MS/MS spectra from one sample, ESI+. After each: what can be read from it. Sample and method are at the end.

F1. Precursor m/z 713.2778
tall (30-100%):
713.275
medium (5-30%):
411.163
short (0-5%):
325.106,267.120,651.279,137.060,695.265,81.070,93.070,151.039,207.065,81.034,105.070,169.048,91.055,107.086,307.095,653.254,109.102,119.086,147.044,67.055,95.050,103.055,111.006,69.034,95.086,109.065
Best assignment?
By mass alone: 119.086 C9H11+, 109.102 C8H13+, 109.065 C7H9O+, 107.086 C8H11+, 105.070 C8H9+, 103.055 C8H7+, 95.086 C7H11+, 95.050 C6H7O+, 93.070 C7H9+, 81.070 C6H9+, 81.034 C5H5O+, 69.034 C4H5O+. No confident formula. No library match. Energy setting: 27.5.

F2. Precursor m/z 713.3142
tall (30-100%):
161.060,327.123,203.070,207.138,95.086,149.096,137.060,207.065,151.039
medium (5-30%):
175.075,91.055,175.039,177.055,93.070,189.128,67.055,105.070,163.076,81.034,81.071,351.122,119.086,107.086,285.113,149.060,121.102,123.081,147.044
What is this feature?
By mass alone: 149.096 C10H13O+, 123.081 C8H11O+, 121.102 C9H13+, 119.086 C9H11+, 107.086 C8H11+, 105.070 C8H9+, 95.086 C7H11+, 93.070 C7H9+, 91.055 C7H7+, 81.034 C5H5O+. Candidate ion formulas, none certain: C31H54O16P+ (92% of fragment height); C36H50NaO13+ (92% of fragment height); C38H49O13+ (92% of fragment height). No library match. Energy setting: 27.5.

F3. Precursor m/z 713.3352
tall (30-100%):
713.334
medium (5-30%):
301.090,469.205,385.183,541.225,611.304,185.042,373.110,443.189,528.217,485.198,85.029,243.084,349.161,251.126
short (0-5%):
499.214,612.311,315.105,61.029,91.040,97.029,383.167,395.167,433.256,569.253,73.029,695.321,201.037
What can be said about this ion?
Tentative composition C33H54NaO15+. Energy setting: 27.5.
Peak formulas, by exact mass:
713.334 C33H54NaO15+ (precursor)
612.311 C29H49NaO12+•
611.304 C29H48NaO12+
541.225 C24H38NaO12+
528.217 C23H37NaO12+•
499.214 C22H36NaO11+
469.205 C21H34NaO10+
443.189 C19H32NaO10+
433.256 C23H38NaO6+
395.167 C18H28NaO8+
385.183 C17H30NaO8+
383.167 C17H28NaO8+
373.110 C14H22NaO10+
315.105 C12H20NaO8+
301.090 C11H18NaO8+
251.126 C12H20NaO4+
243.084 C9H16NaO6+
201.037 C6H10NaO6+
185.042 C6H10NaO5+
97.029 C5H5O2+
91.040 C3H7O3+
85.029 C4H5O2+
73.029 C3H5O2+
61.029 C2H5O2+

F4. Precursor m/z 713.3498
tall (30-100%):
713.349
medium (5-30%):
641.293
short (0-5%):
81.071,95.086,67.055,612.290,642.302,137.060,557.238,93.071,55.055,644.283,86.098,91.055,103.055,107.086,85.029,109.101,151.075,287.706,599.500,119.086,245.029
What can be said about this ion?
By mass alone: 119.086 C9H11+, 109.101 C8H13+, 107.086 C8H11+, 103.055 C8H7+, 95.086 C7H11+, 91.055 C7H7+, 85.029 C4H5O2+. No confident formula. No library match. Energy setting: 27.5.

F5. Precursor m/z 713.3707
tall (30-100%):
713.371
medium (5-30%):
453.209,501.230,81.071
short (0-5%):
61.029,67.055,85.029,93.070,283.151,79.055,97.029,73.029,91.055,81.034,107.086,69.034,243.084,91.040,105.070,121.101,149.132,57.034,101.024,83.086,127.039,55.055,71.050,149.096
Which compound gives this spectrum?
Tentative composition C34H58NaO14+. Energy setting: 27.5.
Peak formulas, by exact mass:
713.371 C34H58NaO14+ (precursor)
501.230 C22H38NaO11+
453.209 C21H34NaO9+
283.151 C13H24NaO5+
243.084 C9H16NaO6+
149.132 C11H17+
149.096 C10H13O+
127.039 C6H7O3+
121.101 C9H13+
107.086 C8H11+
105.070 C8H9+
101.024 C4H5O3+
97.029 C5H5O2+
93.070 C7H9+
91.055 C7H7+
91.040 C3H7O3+
85.029 C4H5O2+
83.086 C6H11+
81.071 C6H9+
81.034 C5H5O+
79.055 C6H7+
73.029 C3H5O2+
71.050 C4H7O+
69.034 C4H5O+
67.055 C5H7+
61.029 C2H5O2+
57.034 C3H5O+
55.055 C4H7+

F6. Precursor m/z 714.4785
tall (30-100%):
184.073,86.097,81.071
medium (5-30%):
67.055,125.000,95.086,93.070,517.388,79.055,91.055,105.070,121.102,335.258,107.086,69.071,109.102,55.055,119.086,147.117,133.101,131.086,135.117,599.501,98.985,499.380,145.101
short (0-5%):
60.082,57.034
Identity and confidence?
By mass alone: 147.117 C11H15+, 145.101 C11H13+, 135.117 C10H15+, 133.101 C10H13+, 131.086 C10H11+, 121.102 C9H13+, 119.086 C9H11+, 109.102 C8H13+, 107.086 C8H11+, 105.070 C8H9+, 95.086 C7H11+, 93.070 C7H9+, 91.055 C7H7+, 86.097 C5H12N+, 81.071 C6H9+. No confident formula. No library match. Energy setting: 27.5.

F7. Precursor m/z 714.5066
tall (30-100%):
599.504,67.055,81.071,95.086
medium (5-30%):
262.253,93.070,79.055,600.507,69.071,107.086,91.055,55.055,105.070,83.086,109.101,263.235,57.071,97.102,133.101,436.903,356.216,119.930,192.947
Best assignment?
Tentative composition C39H73NO8P+. Energy setting: 27.5.
Peak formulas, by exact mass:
262.253 C18H32N+
133.101 C10H13+
109.101 C8H13+
107.086 C8H11+
105.070 C8H9+
97.102 C7H13+
95.086 C7H11+
93.070 C7H9+
91.055 C7H7+
83.086 C6H11+
81.071 C6H9+
79.055 C6H7+
69.071 C5H9+
67.055 C5H7+
57.071 C4H9+
55.055 C4H7+

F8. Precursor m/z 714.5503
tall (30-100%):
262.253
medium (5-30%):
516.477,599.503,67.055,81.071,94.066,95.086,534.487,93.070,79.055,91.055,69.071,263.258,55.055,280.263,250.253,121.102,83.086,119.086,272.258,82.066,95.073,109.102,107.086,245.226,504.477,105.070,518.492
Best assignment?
A weak lead: HexCer 34:2;O3, C40H75NO9, [M+H]+. Energy setting: 27.5.
Peak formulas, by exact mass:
599.503 C39H67O4+
518.492 C34H64NO2+
516.477 C34H62NO2+
504.477 C33H62NO2+
280.263 C18H34NO+
272.258 C16H34NO2+
262.253 C18H32N+
250.253 C17H32N+
245.226 C18H29+
121.102 C9H13+
119.086 C9H11+
109.102 C8H13+
107.086 C8H11+
105.070 C8H9+
95.086 C7H11+
94.066 C6H8N+
93.070 C7H9+
91.055 C7H7+
83.086 C6H11+
82.066 C5H8N+
81.071 C6H9+
79.055 C6H7+
69.071 C5H9+
67.055 C5H7+
55.055 C4H7+

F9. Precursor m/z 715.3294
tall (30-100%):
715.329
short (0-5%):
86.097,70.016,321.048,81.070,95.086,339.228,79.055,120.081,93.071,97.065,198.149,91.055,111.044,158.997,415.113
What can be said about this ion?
By mass alone: 120.081 C8H10N+, 111.044 C6H7O2+, 97.065 C6H9O+, 95.086 C7H11+, 93.071 C7H9+, 91.055 C7H7+, 86.097 C5H12N+, 81.070 C6H9+, 79.055 C6H7+. No confident formula. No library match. Energy setting: 27.5.

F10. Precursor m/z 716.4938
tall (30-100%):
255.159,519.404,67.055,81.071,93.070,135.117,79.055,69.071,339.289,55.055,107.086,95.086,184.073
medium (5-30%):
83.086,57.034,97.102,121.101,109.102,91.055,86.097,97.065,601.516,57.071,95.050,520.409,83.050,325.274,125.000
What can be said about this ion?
By mass alone: 135.117 C10H15+, 121.101 C9H13+, 109.102 C8H13+, 107.086 C8H11+, 97.102 C7H13+, 97.065 C6H9O+, 95.086 C7H11+, 95.050 C6H7O+, 93.070 C7H9+, 91.055 C7H7+, 86.097 C5H12N+, 83.086 C6H11+, 83.050 C5H7O+, 81.071 C6H9+, 79.055 C6H7+. No confident formula. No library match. Energy setting: 27.5.

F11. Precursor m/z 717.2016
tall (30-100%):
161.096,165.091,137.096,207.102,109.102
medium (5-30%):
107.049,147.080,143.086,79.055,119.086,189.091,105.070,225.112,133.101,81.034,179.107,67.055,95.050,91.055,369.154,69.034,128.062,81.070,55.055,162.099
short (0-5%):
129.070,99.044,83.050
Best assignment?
Candidate ion formulas, none certain: C34H37O17+ (97% of fragment height). Top candidate: [M+H]+ of C34H36O17. If C34H37O17+: main product ions: 369.154 C18H25O8+, 225.112 C12H17O4+, 207.102 C12H15O3+, 189.091 C12H13O2+, 179.107 C11H15O2+, 165.091 C10H13O2+, 161.096 C11H13O+, 147.080 C10H11O+, 143.086 C11H11+, 137.096 C9H13O+, 133.101 C10H13+, 129.070 C10H9+, 119.086 C9H11+, 109.102 C8H13+, 107.049 C7H7O+, 105.070 C8H9+, 99.044 C5H7O2+, 95.050 C6H7O+, 91.055 C7H7+, 83.050 C5H7O+, 81.070 C6H9+, 81.034 C5H5O+, 79.055 C6H7+, 69.034 C4H5O+, 67.055 C5H7+, 55.055 C4H7+. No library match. Energy setting: 27.5.

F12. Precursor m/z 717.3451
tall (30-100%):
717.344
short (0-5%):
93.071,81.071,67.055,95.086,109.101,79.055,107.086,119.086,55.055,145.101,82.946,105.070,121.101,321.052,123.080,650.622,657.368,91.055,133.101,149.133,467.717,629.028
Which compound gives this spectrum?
Tentative composition C36H54NaO13+. Energy setting: 27.5.
Peak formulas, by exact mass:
717.344 C36H54NaO13+ (precursor)
149.133 C11H17+
145.101 C11H13+
133.101 C10H13+
123.080 C8H11O+
121.101 C9H13+
119.086 C9H11+
109.101 C8H13+
107.086 C8H11+
105.070 C8H9+
95.086 C7H11+
93.071 C7H9+
91.055 C7H7+
81.071 C6H9+
79.055 C6H7+
67.055 C5H7+
55.055 C4H7+

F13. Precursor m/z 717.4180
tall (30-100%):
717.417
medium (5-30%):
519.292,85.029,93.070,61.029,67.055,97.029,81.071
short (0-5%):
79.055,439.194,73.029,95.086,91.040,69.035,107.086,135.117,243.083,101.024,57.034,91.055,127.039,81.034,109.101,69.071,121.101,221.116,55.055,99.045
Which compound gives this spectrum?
Likely formula C38H62O11 ([M+Na]+, ion C38H62NaO11+). Energy setting: 27.5.
Peak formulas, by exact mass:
717.417 C38H62NaO11+ (precursor)
519.292 C27H44NaO8+
439.194 C20H32NaO9+
243.083 C9H16NaO6+
221.116 C11H18NaO3+
135.117 C10H15+
127.039 C6H7O3+
121.101 C9H13+
109.101 C8H13+
107.086 C8H11+
101.024 C4H5O3+
99.045 C5H7O2+
97.029 C5H5O2+
95.086 C7H11+
93.070 C7H9+
91.055 C7H7+
91.040 C3H7O3+
85.029 C4H5O2+
81.071 C6H9+
81.034 C5H5O+
79.055 C6H7+
73.029 C3H5O2+
69.071 C5H9+
67.055 C5H7+
61.029 C2H5O2+
57.034 C3H5O+
55.055 C4H7+

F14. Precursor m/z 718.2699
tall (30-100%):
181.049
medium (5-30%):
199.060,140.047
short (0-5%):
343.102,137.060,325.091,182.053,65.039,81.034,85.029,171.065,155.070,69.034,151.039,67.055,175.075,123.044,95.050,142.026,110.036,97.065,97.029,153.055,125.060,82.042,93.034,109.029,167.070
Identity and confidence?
Likely formula C35H40O15 ([M+NH4]+, ion C35H44NO15+). Energy setting: 27.5.
Peak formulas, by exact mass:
343.102 C15H19O9+
325.091 C15H17O8+
199.060 C9H11O5+
181.049 C9H9O4+
137.060 C8H9O2+

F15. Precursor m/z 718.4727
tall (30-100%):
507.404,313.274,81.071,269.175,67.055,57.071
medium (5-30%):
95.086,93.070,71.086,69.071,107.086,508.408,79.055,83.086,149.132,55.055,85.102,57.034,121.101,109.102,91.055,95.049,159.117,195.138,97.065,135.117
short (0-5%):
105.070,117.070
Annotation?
By mass alone: 159.117 C12H15+, 149.132 C11H17+, 135.117 C10H15+, 121.101 C9H13+, 109.102 C8H13+, 107.086 C8H11+, 97.065 C6H9O+, 95.086 C7H11+, 95.049 C6H7O+, 93.070 C7H9+, 91.055 C7H7+, 85.102 C6H13+, 83.086 C6H11+, 81.071 C6H9+, 79.055 C6H7+. Candidate ion formulas, none certain: C37H68NO12+ (68% of fragment height). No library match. Energy setting: 27.5.

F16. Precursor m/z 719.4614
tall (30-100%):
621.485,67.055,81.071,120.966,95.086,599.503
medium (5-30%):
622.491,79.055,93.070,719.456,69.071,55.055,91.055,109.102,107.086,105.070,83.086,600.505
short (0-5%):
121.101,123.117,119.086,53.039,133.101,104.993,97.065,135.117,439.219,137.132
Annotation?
Tentative composition C39H69NaO8P+. Energy setting: 27.5.
Peak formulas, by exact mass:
719.456 C39H69NaO8P+ (precursor)
621.485 C39H66NaO4+ loss of H3PO4
599.503 C37H68NaO4+
123.117 C9H15+
121.101 C9H13+
109.102 C8H13+
107.086 C8H11+
105.070 C8H9+
95.086 C7H11+
93.070 C7H9+
91.055 C7H7+
83.086 C6H11+
81.071 C6H9+
79.055 C6H7+
69.071 C5H9+
67.055 C5H7+
55.055 C4H7+

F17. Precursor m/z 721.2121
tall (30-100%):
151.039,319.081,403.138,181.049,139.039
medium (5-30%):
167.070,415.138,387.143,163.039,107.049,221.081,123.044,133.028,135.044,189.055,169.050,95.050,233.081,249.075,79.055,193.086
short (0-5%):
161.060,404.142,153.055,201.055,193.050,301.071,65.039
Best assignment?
Candidate ion formulas, none certain: C37H37O15+ (97% of fragment height). Top candidate: [M+H]+ of C37H36O15. If C37H37O15+: fragments: 415.138 C22H23O8+, 403.138 C21H23O8+, 387.143 C21H23O7+, 319.081 C16H15O7+, 233.081 C13H13O4+, 221.081 C12H13O4+, 201.055 C12H9O3+, 193.086 C11H13O3+, 189.055 C11H9O3+, 181.049 C9H9O4+, 169.050 C8H9O4+, 167.070 C9H11O3+, 163.039 C9H7O3+, 161.060 C10H9O2+, 153.055 C8H9O3+, 151.039 C8H7O3+, 139.039 C7H7O3+, 135.044 C8H7O2+, 133.028 C8H5O2+, 123.044 C7H7O2+, 107.049 C7H7O+, 95.050 C6H7O+, 79.055 C6H7+. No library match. Energy setting: 27.5.

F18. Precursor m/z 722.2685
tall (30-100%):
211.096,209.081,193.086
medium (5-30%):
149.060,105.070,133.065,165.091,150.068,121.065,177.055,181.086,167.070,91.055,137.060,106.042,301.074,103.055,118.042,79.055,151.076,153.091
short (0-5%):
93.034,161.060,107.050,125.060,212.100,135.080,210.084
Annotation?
By mass alone: 121.065 C8H9O+, 105.070 C8H9+, 103.055 C8H7+, 91.055 C7H7+, 79.055 C6H7+. No confident formula. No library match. Energy setting: 27.5.

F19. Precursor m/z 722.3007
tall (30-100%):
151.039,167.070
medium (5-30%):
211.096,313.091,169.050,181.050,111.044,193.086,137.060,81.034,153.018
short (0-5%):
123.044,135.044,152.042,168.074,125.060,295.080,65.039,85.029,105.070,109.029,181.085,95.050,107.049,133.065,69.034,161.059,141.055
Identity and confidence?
Tentative composition C35H48NO15+. Energy setting: 27.5.
Peak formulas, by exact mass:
313.091 C14H17O8+
211.096 C11H15O4+
193.086 C11H13O3+
181.050 C9H9O4+
169.050 C8H9O4+
167.070 C9H11O3+
153.018 C7H5O4+
151.039 C8H7O3+
137.060 C8H9O2+
135.044 C8H7O2+
123.044 C7H7O2+
111.044 C6H7O2+
81.034 C5H5O+

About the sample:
Species named by the depositors: Callistemon rigidus
MS platform: Q Exactive
Project: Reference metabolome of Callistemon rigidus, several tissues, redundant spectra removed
